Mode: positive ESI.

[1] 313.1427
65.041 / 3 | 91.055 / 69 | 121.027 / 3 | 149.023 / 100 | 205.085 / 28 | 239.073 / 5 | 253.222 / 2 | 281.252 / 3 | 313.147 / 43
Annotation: Likely Benzyl butyl phthalate, CCCCOC(=O)c1ccccc1C(=O)OCc1ccccc1 or a close isomer (C19H20O4, [M+H]+). Class: Benzene and substituted derivatives. Estimated probability 0.81. Retention time: 1.5 min.
Structure candidates for C19H20O4 [M+H]+, most likely first: Benzyl butyl phthalate, CCCCOC(=O)c1ccccc1C(=O)OCc1ccccc1: 0.45 | something else: 0.55
Assigned peaks: 91.055 = C7H7+ | 149.023 = C8H5O3+ | 205.085 = C12H13O3+

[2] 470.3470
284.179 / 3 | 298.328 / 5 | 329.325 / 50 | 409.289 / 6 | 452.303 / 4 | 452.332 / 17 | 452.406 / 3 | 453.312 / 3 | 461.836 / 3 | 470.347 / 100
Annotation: Best ion formula, uncertain: C26H48NO6+. This scan alone may not settle the call. Retention time: 1.6 min.

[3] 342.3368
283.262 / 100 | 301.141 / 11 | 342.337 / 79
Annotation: [M]+ of C21H44NO2; a weak lead is hexadecanoylcholine, CCCCCCCCCCCCCCCC(=O)OCC[N+](C)(C)C or something close to it. Class: Organonitrogen compounds. Estimated probability 0.53. Retention time: 1.8 min.
Structure candidates for C21H44NO2 [M]+, most likely first: hexadecanoylcholine, CCCCCCCCCCCCCCCC(=O)OCC[N+](C)(C)C: 0.53 | something else: 0.47
Assigned peaks: 283.262 = C18H35O2+ | 342.337 = C21H44NO2+ (precursor)

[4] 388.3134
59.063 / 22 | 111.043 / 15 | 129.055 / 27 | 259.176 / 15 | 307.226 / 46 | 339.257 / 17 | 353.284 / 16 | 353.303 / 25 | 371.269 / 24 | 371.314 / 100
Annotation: Fragments with one fitting formula: 129.055 C6H9O3+. Retention time: 1.8 min.

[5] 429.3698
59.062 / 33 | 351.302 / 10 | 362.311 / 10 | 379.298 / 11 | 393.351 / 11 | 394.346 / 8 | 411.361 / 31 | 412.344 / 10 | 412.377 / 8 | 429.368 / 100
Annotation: Precursor loses NH3 to 412.344, H2O to 411.361. Retention time: 3.6 min.

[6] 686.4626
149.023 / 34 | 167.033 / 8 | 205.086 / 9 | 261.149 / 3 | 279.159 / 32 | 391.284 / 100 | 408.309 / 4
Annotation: Best ion formula, uncertain: C40H64NO8+. Another ion of the same compound would help confirm this. Estimated probability 0.78. Retention time: 3.7 min.
Assigned peaks: 149.023 = C8H5O3+ | 167.033 = C8H7O4+ | 205.086 = C12H13O3+ | 279.159 = C16H23O4+ | 391.284 = C24H39O4+

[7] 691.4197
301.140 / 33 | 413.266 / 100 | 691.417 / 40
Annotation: Best ion formula, uncertain: C40H60NaO8+. This scan alone may not settle the call. Estimated probability 0.71. Retention time: 3.9 min.
Assigned peaks: 301.140 = C16H22NaO4+ | 691.417 = C40H60NaO8+ (precursor)

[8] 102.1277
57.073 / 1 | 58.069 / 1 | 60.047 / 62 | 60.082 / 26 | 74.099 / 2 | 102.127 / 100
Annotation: Best ion formula, uncertain: C6H16N+. Retention time: 4.4 min.

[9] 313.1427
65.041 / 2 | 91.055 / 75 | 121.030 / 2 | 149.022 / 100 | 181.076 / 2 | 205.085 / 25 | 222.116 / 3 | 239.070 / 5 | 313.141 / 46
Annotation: Best ion formula, uncertain: C19H21O4+. This spectrum alone may not be enough to confirm it. Estimated probability 0.73. Retention time: 4.6 min.
Assigned peaks: 91.055 = C7H7+ | 205.085 = C12H13O3+ | 239.070 = C15H11O3+ | 313.141 = C19H21O4+ (precursor)

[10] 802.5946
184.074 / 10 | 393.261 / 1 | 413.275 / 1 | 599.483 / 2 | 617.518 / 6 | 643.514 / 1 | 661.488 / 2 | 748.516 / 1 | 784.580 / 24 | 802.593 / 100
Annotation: Best ion formula, uncertain: C44H85NO9P+. Estimated probability 0.63. Retention time: 4.6 min.
Assigned peaks: 184.074 = C5H15NO4P+ | 393.261 = C23H37O5+ | 599.483 = C35H68O5P+ | 784.580 = C44H83NO8P+ | 802.593 = C44H85NO9P+ (precursor)

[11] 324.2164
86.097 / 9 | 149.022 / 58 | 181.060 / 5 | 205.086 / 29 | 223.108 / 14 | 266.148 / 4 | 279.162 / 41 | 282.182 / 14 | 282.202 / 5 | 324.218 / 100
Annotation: Best ion formula, uncertain: C18H30NO4+. This scan alone may not settle the call. Retention time: 4.6 min.

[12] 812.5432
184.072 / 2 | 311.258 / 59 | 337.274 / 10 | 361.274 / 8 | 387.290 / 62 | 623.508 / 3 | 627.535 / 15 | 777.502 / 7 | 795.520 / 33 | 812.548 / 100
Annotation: Best ion formula, uncertain: C44H79NO10P+. Retention time: 4.7 min.
Assigned peaks: 311.258 = C19H35O3+ | 337.274 = C21H37O3+ | 361.274 = C23H37O3+ | 387.290 = C25H39O3+ | 627.535 = C41H71O4+ | 777.502 = C44H74O9P+ | 795.520 = C44H76O10P+ | 812.548 = C44H79NO10P+ (precursor)

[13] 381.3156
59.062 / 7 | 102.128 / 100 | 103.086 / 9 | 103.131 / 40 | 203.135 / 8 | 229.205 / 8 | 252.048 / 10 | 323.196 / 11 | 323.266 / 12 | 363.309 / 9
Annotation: Fragments with one fitting formula: 103.086 C4H11N2O+, 102.128 C6H16N+. Retention time: 4.8 min.

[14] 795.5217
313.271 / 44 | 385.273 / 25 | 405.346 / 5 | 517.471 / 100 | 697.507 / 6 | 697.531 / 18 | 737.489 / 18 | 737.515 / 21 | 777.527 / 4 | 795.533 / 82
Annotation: Best ion formula, uncertain: C44H76O10P+. Retention time: 5.1 min.
Assigned peaks: 517.471 = C31H66O3P+ | 697.507 = C43H69O7+

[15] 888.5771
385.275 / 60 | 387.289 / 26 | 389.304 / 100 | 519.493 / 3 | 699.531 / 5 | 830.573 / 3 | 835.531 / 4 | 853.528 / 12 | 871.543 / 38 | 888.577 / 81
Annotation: Best ion formula, uncertain: C50H83NO10P+. Retention time: 5.2 min.
Assigned peaks: 385.275 = C25H37O3+ | 387.289 = C25H39O3+ | 389.304 = C25H41O3+ | 835.531 = C50H76O8P+ | 871.543 = C50H80O10P+ | 888.577 = C50H83NO10P+ (precursor)

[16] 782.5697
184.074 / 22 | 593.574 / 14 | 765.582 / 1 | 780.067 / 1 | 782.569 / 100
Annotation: Likely formula C44H80NO8P ([M+H]+, ion C44H81NO8P+). Class: Glycerophospholipids. Estimated probability 0.85. Retention time: 5.9 min.
Assigned peaks: 184.074 = C5H15NO4P+ | 782.569 = C44H81NO8P+ (precursor)

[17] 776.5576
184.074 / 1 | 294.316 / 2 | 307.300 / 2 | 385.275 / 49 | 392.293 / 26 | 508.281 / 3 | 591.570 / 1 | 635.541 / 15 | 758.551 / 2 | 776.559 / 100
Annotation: A weak lead: PE O-40:7, C45H78NO7P, [M+H]+. Estimated probability 0.51. Retention time: 7.2 min.
Assigned peaks: 385.275 = C25H37O3+ | 508.281 = C27H43NO6P+ | 635.541 = C43H71O3+ | 758.551 = C45H77NO6P+ | 776.559 = C45H79NO7P+ (precursor)

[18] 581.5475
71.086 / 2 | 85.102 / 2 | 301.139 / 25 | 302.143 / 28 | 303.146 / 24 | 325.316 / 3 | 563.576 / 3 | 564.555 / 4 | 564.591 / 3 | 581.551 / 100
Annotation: Fragments with one fitting formula: 85.102 C6H13+, 71.086 C5H11+. Retention time: 8.2 min.

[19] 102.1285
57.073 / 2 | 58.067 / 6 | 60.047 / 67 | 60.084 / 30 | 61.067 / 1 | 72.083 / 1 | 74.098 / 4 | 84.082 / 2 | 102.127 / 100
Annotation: Best ion formula, uncertain: C6H16N+. Retention time: 8.6 min.

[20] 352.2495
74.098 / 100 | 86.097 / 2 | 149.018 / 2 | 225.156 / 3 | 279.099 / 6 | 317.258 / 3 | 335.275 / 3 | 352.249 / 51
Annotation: Composition C20H34NO4+; not identified further. This scan alone may not settle the call. Retention time: 8.8 min.

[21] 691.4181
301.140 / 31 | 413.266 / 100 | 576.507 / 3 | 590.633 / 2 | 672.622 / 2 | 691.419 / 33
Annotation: Best ion formula, uncertain: C40H60NaO8+. Estimated probability 0.68. Retention time: 8.9 min.
Assigned peaks: 301.140 = C16H22NaO4+ | 691.419 = C40H60NaO8+ (precursor)

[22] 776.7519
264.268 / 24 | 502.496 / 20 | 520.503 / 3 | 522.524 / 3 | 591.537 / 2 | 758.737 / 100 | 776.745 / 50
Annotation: [M+H]+ of C50H97NO4; a weak lead is CCCCCCCCCCCCCC=CC(O)C(COC(=O)CCCCCCCCCCCCCCC)NC(=O)CCCCCCCCCCCCCCC or something close to it. Class: Fatty Acyls. Estimated probability 0.69. Retention time: 9.6 min.
Structure candidates for C50H97NO4 [M+H]+, most likely first: CCCCCCCCCCCCCC=CC(O)C(COC(=O)CCCCCCCCCCCCCCC)NC(=O)CCCCCCCCCCCCCCC: 0.69 | CCCCCCCCCCCCCC=CC(O)C(CO)N(C(=O)CCCCCCCCCCCCCCC)C(=O)CCCCCCCCCCCCCCC: 0.04 | something else: 0.27
Assigned peaks: 264.268 = C18H34N+ | 502.496 = C34H64NO+ | 758.737 = C50H96NO3+ | 776.745 = C50H98NO4+ (precursor)

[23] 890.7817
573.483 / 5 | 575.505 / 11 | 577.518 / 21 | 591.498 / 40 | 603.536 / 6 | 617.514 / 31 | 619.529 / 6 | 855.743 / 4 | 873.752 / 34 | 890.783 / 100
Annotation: Best ion formula, uncertain: C55H104NO7+. Retention time: 9.6 min.
Assigned peaks: 575.505 = C37H67O4+ | 577.518 = C37H69O4+ | 591.498 = C37H67O5+ | 603.536 = C39H71O4+ | 617.514 = C39H69O5+ | 619.529 = C39H71O5+ | 855.743 = C55H99O6+ | 873.752 = C55H101O7+ | 890.783 = C55H104NO7+ (precursor)

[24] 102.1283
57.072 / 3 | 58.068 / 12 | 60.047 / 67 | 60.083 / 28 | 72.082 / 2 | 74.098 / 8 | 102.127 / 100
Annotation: Best ion formula, uncertain: C6H16N+. Retention time: 11.3 min.

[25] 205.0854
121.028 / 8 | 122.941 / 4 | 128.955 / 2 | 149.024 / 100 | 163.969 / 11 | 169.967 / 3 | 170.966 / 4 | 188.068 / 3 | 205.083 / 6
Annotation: Likely Monobutyl phthalate, CCCCOC(=O)c1ccccc1C(=O)O or a close isomer (C12H14O4, [M+H-H2O]+). Class: Benzene and substituted derivatives. Estimated probability 0.83. Retention time: 11.5 min.
Structure candidates for C12H14O4 [M+H-H2O]+, most likely first: Monobutyl phthalate, CCCCOC(=O)c1ccccc1C(=O)O: 0.40 | something else: 0.60
Assigned peaks: 121.028 = C7H5O2+ | 149.024 = C8H5O3+

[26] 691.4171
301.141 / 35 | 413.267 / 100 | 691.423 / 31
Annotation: Best ion formula, uncertain: C40H60NaO8+. This scan alone may not settle the call. Estimated probability 0.84. Retention time: 11.5 min.
Assigned peaks: 301.141 = C16H22NaO4+ | 691.423 = C40H60NaO8+ (precursor)

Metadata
Species: Mus musculus
Run details: treatment: palmitate + oleate; genotype: wild type; method: QTOF positive mode; material: macrophages
Title: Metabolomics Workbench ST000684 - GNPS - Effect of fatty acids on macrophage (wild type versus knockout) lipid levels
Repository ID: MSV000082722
